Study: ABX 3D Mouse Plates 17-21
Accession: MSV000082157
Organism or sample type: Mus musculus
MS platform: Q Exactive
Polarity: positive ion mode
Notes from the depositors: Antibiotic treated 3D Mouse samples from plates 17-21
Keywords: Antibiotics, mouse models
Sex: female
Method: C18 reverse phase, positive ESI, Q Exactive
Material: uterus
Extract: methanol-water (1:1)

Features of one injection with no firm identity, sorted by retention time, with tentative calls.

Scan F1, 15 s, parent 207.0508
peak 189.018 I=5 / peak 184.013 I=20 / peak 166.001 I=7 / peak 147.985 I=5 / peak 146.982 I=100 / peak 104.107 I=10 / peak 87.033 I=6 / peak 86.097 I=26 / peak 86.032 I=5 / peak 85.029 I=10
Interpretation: Small ions: 85.029 C4H5O2+.

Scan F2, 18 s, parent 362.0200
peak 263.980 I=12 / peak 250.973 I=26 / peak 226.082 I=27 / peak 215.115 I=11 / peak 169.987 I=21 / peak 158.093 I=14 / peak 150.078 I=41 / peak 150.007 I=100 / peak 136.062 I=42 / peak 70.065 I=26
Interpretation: Small ions: 150.078 C6H8N5+, 70.065 C4H8N+. Often a marker: 70.065 (proline immonium); isomers are possible.

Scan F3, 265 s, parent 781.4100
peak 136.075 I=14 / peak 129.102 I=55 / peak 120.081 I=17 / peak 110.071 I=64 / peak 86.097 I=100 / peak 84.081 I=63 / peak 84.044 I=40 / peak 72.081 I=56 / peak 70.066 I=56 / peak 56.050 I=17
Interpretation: Small ions: 129.102 C6H13N2O+, 120.081 C8H10N+, 110.071 C5H8N3+, 86.097 C5H12N+, 84.081 C5H10N+, 84.044 C4H6NO+, 72.081 C4H10N+, 70.066 C4H8N+, 56.050 C3H6N+. Often a marker: 120.081 (phenylalanine immonium), 110.071 (histidine immonium), 86.097 (leucine or isoleucine immonium); isomers are possible.

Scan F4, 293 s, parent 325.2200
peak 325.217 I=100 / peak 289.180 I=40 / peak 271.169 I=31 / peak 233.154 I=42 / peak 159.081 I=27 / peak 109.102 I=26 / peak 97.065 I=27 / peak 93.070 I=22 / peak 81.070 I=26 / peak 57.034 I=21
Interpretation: Small ions: 109.102 C8H13+, 97.065 C6H9O+, 93.070 C7H9+, 81.070 C6H9+, 57.034 C3H5O+.

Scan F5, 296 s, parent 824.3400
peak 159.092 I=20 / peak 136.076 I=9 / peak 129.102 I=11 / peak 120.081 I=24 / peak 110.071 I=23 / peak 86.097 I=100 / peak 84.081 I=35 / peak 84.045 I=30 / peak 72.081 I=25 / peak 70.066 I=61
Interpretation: Small ions: 159.092 C10H11N2+, 136.076 C8H10NO+, 129.102 C6H13N2O+, 120.081 C8H10N+, 110.071 C5H8N3+, 86.097 C5H12N+, 84.081 C5H10N+, 84.045 C4H6NO+, 72.081 C4H10N+, 70.066 C4H8N+. Often a marker: 159.092 (tryptophan immonium), 120.081 (phenylalanine immonium), 110.071 (histidine immonium); isomers are possible.

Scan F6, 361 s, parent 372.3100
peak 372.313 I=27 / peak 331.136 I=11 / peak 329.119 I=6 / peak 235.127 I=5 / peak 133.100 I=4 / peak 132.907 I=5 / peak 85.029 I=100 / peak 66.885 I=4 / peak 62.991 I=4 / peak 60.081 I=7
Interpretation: Best ion formula, uncertain: C21H42NO4+. Confidence 0.72.
Peak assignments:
- m/z 372.313 precursor
- m/z 133.100 C10H13+
- m/z 85.029 C4H5O2+
- m/z 60.081 C3H10N+

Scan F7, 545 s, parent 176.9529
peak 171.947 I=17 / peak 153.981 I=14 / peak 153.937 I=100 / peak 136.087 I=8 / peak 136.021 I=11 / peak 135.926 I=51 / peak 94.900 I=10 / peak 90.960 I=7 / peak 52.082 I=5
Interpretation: Reads as inorganic or metal-containing ion. Confidence 0.80.
